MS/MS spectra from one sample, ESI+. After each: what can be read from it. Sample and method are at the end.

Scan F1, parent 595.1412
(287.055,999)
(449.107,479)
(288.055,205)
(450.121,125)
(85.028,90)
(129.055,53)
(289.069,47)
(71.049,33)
Likely formula C30H26O13 ([M+H]+, ion C30H27O13+). Likely class: Flavonoids. Estimated probability 0.72. Retention time: 5.2 min.
Annotated peaks: 449.107 C21H21O11+ loss of C9H6O2 | 289.069 C15H13O6+ | 287.055 C15H11O6+ | 129.055 C6H9O3+ | 85.028 C4H5O2+
Possible structures for C30H26O13 [M+H]+ (probability): Tiliroside, O=C(C=Cc1ccc(O)cc1)OCC1OC(Oc2c(-c3ccc(O)cc3)oc3cc(O)cc(O)c3c2=O)C(O)C(O)C1O: 10% | buddlenoid A, O=C(C=Cc1ccc(O)cc1)OCC1OC(Oc2cc(O)c3c(=O)c(O)c(-c4ccc(O)cc4)oc3c2)C(O)C(O)C1O: 5% | O=C(C=Cc1ccc(O)cc1)OCC1OC(Oc2cc3c(O)cc(=O)cc-3oc2-c2ccc(O)c(O)c2)C(O)C(O)C1O: 4% | 7-O-(4-Hydroxycinnamoyl) astragalin, O=C(C=Cc1ccc(O)cc1)Oc1cc(O)c2c(=O)c(OC3OC(CO)C(O)C(O)C3O)c(-c3ccc(O)cc3)oc2c1: 3% | other: 78%

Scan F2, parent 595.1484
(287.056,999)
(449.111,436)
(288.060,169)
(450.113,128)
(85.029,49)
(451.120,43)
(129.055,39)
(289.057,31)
Likely formula C30H26O13 ([M+H]+, ion C30H27O13+). Likely class: Flavonoids. Estimated probability 0.73. Retention time: 5.6 min.
Annotated peaks: 449.111 C21H21O11+ loss of C9H6O2 | 287.056 C15H11O6+ | 85.029 C4H5O2+
Possible structures for C30H26O13 [M+H]+ (probability): Tiliroside, O=C(C=Cc1ccc(O)cc1)OCC1OC(Oc2c(-c3ccc(O)cc3)oc3cc(O)cc(O)c3c2=O)C(O)C(O)C1O: 10% | buddlenoid A, O=C(C=Cc1ccc(O)cc1)OCC1OC(Oc2cc(O)c3c(=O)c(O)c(-c4ccc(O)cc4)oc3c2)C(O)C(O)C1O: 5% | O=C(C=Cc1ccc(O)cc1)OCC1OC(Oc2cc3c(O)cc(=O)cc-3oc2-c2ccc(O)c(O)c2)C(O)C(O)C1O: 4% | 7-O-(4-Hydroxycinnamoyl) astragalin, O=C(C=Cc1ccc(O)cc1)Oc1cc(O)c2c(=O)c(OC3OC(CO)C(O)C(O)C3O)c(-c3ccc(O)cc3)oc2c1: 3% | other: 78%

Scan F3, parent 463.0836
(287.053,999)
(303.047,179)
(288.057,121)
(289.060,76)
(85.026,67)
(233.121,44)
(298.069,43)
Ion formula probably C21H19O12+. A better scan would help confirm this. Estimated probability 0.58. Retention time: 5.7 min.
Annotated peaks: 303.047 C15H11O7+ loss of C6H8O5 | 287.053 C15H11O6+ loss of C6H8O6
Possible structures (probability): Scutellarein-7-glucuronide, O=C(O)C1OC(Oc2cc3oc(-c4ccc(O)cc4)cc(=O)c3c(O)c2O)C(O)C(O)C1O as [M+H]+: 9% | O=C(O)C1OC(Oc2cc3c(O)cc(O)cc3[o+]c2-c2ccc(O)c(O)c2)C(O)C(O)C1O as [M]+: 4% | Luteolin 7-glucuronide, O=C(O)C1OC(Oc2cc(O)c3c(=O)cc(-c4ccc(O)c(O)c4)oc3c2)C(O)C(O)C1O as [M+H]+: 3% | other: 84%

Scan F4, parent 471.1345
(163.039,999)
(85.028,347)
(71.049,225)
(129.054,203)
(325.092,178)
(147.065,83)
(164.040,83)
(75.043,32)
Reads as metal adduct ion. Estimated probability 0.58. Retention time: 5.8 min.

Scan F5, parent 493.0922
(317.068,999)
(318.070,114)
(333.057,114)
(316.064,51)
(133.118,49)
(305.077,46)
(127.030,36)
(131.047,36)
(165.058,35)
Ion formula probably C22H21O13+. A better scan would help confirm this. Retention time: 6.1 min.

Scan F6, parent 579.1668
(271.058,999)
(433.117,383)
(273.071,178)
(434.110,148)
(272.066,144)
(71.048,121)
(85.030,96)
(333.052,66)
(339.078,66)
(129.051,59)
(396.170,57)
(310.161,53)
[M+H]+ of C27H30O14; a weak lead is Isorhoifolin, CC1OC(OCC2OC(Oc3cc(O)c4c(=O)cc(-c5ccc(O)cc5)oc4c3)C(O)C(O)C2O)C(O)C(O)C1O or something close to it. Estimated probability 0.67. Retention time: 6.2 min.
Annotated peaks: 433.117 C21H21O10+ loss of C6H10O4 | 339.078 C8H19O14+ | 271.058 C15H11O5+ | 85.030 C4H5O2+ | 71.048 C4H7O+
Possible structures for C27H30O14 [M+H]+ (probability): Isorhoifolin, CC1OC(OCC2OC(Oc3cc(O)c4c(=O)cc(-c5ccc(O)cc5)oc4c3)C(O)C(O)C2O)C(O)C(O)C1O: 67% | other: 33%

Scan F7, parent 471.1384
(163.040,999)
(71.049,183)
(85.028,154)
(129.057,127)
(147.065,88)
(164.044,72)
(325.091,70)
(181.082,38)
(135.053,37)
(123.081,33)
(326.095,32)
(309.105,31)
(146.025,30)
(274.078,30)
Reads as metal adduct ion. Estimated probability 0.58. Retention time: 6.3 min.

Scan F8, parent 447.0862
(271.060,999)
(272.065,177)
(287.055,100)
Likely apigenin-7-O-glucuronide, O=C(O)C1OC(Oc2cc(O)c3c(=O)cc(-c4ccc(O)cc4)oc3c2)C(O)C(O)C1O or a close isomer (C21H18O11, [M+H]+). Likely class: Flavonoids. Estimated probability 0.77. Retention time: 6.6 min.
Annotated peaks: 287.055 C15H11O6+ loss of C6H8O5 | 271.060 C15H11O5+ loss of C6H8O6
Possible structures for C21H18O11 [M+H]+ (probability): apigenin-7-O-glucuronide, O=C(O)C1OC(Oc2cc(O)c3c(=O)cc(-c4ccc(O)cc4)oc3c2)C(O)C(O)C1O: 18% | baicalin, O=C(O)C1OC(Oc2cc3oc(-c4ccccc4)cc(=O)c3c(O)c2O)C(O)C(O)C1O: 8% | other: 74%

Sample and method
Organism: Eremophila viscida
MS platform: micrOTOF-Q II
Sample metadata: material: leaf extract; phylogenetic clade: h; setting: eremean
Title: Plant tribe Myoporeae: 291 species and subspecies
